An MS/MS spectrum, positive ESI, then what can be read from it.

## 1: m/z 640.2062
strong (>30%): 349.1106 [C12H22NaO10+]
medium (5-30%): 314.0847 [C11H17NNaO8+] 350.1140 596.2164 [C22H39NNaO16+] 640.2062 [C23H39NNaO18+ precursor]
weak (<5%): 219.0699
Best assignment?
[M+Na]+ of C23H39NO18; a weak lead is CC(=O)NC1C(O)CC(OC2C(O)C(CO)OC(OC3C(CO)OCC(O)C3O)C2O)(C(=O)O)OC1C(O)C(O)CO or something close to it. Likely class: Organooxygen compounds. Confidence 0.53. Retention 1.5 min.
Candidates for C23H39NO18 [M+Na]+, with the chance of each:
- CC(=O)NC1C(O)CC(OC2C(O)C(CO)OC(OC3C(CO)OCC(O)C3O)C2O)(C(=O)O)OC1C(O)C(O)CO 19%
- CC(=O)NC1C(O)CC(OC2C(O)C(CO)OC(OC3C(O)CC(O)OC3CO)C2O)(C(=O)O)OC1C(O)C(O)CO 11%
- CC(=O)NC1C(O)CC(OC2C(O)C(CO)OC(OC(C(C)O)C(O)C(O)C=O)C2O)(C(=O)O)OC1C(O)C(O)CO (in silico) 6%
- other 64%

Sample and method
Organism: Vipera
MS platform: Q Exactive HF
Preparation in this study: Venom samples analysed native or reduced with TCEP; top-down LC-MS/MS on Q Exactive HF.
Run details: treatment: native (not reduced); material: venom
Dataset: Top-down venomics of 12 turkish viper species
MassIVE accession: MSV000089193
